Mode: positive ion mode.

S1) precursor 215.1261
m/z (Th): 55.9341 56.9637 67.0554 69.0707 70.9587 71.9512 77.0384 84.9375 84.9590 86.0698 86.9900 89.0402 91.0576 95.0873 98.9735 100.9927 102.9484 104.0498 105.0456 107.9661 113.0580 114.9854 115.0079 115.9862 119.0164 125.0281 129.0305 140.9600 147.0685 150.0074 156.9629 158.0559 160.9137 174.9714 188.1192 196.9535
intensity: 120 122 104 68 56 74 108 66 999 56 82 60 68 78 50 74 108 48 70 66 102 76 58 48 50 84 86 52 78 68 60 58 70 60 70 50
Tentative composition C11H19O4+. This spectrum alone may not be enough to confirm it. Some main peaks are unassigned, so the spectrum may be mixed. tR 30 s.

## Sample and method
Source: Pseudomonas psychrophila
Preparation in this study: Culture on 10% cheese curd agar 3 days, acetonitrile extraction with sonication 1 h, dried, redissolved in methanol; UPLC C18, water/ACN 0.1% formic acid gradient 10-100% B; Bruker compact or Impact II qTOF.
Medium: 10% cheese curd agar
Strain: JB418
Extract: acetonitrile
Method: Bruker Impact II qTOF, 100% methanol
Dataset: 20200311 Pseudomonas psychrophila sp JB418 MS2
